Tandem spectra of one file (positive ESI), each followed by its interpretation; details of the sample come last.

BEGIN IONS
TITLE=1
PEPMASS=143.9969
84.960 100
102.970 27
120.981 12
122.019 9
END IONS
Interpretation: Reads as inorganic or metal-containing ion. RT 95 s.

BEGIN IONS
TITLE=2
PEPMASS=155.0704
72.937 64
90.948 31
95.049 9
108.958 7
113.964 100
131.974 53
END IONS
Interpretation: The ion is C8H11O3+. Some main peaks are unassigned, so the spectrum may be mixed. RT 125 s.

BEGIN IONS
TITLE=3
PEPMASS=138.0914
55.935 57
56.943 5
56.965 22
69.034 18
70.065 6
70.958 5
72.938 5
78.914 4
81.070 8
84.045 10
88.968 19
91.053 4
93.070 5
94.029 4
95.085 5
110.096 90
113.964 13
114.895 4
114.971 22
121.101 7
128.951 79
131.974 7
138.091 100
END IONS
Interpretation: The ion is C8H12NO+. RT 139 s.

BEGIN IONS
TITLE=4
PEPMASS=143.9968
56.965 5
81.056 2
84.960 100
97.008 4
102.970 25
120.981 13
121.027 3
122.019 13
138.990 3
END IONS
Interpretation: Reads as inorganic or metal-containing ion. RT 140 s.

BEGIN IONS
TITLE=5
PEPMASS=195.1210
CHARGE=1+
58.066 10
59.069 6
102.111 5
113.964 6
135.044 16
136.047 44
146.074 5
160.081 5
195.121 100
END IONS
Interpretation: Best ion formula, uncertain: C11H16NO2+. The selected precursor is its M+1 isotope peak. RT 141 s.

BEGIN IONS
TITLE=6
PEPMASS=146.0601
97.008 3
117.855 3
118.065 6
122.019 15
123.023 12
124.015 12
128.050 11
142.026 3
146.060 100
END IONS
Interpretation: The ion is C9H8NO+. RT 142 s.

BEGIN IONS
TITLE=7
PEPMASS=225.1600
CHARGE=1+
53.982 4
61.969 4
98.060 24 C5H8NO+
140.107 100 C8H14NO+ (C4H7NO lost)
211.203 5
225.160 69 C12H21N2O2+ precursor
END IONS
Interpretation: C12H21N2O2+; most likely C12H20N2O2 as [M+H]+. No structure assigned. RT 144 s.

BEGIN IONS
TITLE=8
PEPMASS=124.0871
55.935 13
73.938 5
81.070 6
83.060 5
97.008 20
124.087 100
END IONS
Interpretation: Best ion formula, uncertain: C6H10N3+. RT 153 s.

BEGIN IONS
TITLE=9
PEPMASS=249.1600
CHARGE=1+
79.054 5 C6H7+
81.070 4
86.060 15 C4H8NO+
98.060 11 C5H8NO+
136.112 6 C9H14N+
158.190 3
164.107 100 C10H14NO+ (C4H7NO lost)
175.893 3
195.857 3
249.160 5 C14H21N2O2+ precursor
END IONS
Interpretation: C14H21N2O2+; most likely C14H20N2O2 as [M+H]+. No structure assigned. RT 156 s.

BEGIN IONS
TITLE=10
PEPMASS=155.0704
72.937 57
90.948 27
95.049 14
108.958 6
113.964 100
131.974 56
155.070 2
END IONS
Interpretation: The ion is C8H11O3+. Some main peaks are unassigned, so the spectrum may be mixed. RT 161 s.

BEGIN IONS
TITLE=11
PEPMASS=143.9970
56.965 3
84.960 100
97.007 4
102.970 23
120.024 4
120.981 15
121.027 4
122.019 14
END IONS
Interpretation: Reads as inorganic or metal-containing ion. RT 162 s.

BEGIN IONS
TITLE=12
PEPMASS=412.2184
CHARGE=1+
70.056 5
75.045 11 C3H7O2+
81.034 38 C5H5O+
95.049 16 C6H7O+
97.029 21 C5H5O2+
99.044 31 C5H7O2+
101.060 11 C5H9O2+
109.029 11 C6H5O2+
111.044 27 C6H7O2+
113.060 19 C6H9O2+
125.060 14 C7H9O2+
127.076 21 C7H11O2+
141.055 33 C7H9O3+
155.070 100 C8H11O3+
173.081 72 C8H13O4+
205.107 9 C9H17O5+
238.930 6
240.119 6
END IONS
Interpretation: C17H34NO10+; most likely C17H30O10 as [M+NH4]+. No structure assigned. RT 163 s.

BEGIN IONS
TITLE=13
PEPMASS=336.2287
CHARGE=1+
79.948 5
98.060 68 C5H8NO+
110.940 7
124.076 8 C7H10NO+
166.123 48 C10H16NO+
251.174 47 C14H23N2O2+ (C4H7NO lost)
336.229 100 C18H30N3O3+ precursor
END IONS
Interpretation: Best ion formula, uncertain: C18H30N3O3+. RT 166 s.
Structure candidates for C18H29N3O3 [M+H]+, most likely first: 1-[3,5-bis(2-oxopyrrolidin-1-yl)hexyl]pyrrolidin-2-one, CC(CC(CCN1CCCC1=O)N1CCCC1=O)N1CCCC1=O: 16% | other: 84%

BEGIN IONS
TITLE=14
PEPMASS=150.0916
50.978 4
68.002 4
78.917 5
81.070 5 C6H9+ (C3H3NO lost)
85.030 5
95.894 5
97.120 5
97.917 5
98.091 5
99.003 9
116.966 10
122.019 20
122.096 100 C8H12N+ (CO lost)
150.091 83 C9H12NO+ precursor
END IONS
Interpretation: C9H12NO+; most likely C9H11NO as [M+H]+. No structure assigned. A better scan would help confirm this. RT 167 s.
Structure candidates for C9H11NO [M+H]+, most likely first: 5,6,7,8-tetrahydroindolizine-1-carbaldehyde, O=Cc1ccn2c1CCCC2: 6% | Cc1cc(C=O)c2n1CCC2: 4% | other: 90%

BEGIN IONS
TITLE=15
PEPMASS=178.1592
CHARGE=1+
58.066 17 C3H8N+
64.091 3
91.054 9 C7H7+ (C5H13N lost)
119.049 31
119.086 5 C9H11+ (C3H9N lost)
121.101 5 C9H13+ (C3H7N lost)
122.097 24 C8H12N+ (C4H8 lost)
161.133 3 C12H17+ (NH3 lost)
178.159 100 C12H20N+ precursor
END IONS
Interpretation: C12H20N+; most likely C12H19N as [M+H]+. No structure assigned. RT 170 s.

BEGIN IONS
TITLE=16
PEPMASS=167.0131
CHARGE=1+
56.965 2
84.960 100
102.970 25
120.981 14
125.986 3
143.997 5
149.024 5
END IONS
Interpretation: Reads as inorganic or metal-containing ion. RT 173 s.

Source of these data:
Source given for the study: environmental samples
Acquired on: Q Exactive
Method: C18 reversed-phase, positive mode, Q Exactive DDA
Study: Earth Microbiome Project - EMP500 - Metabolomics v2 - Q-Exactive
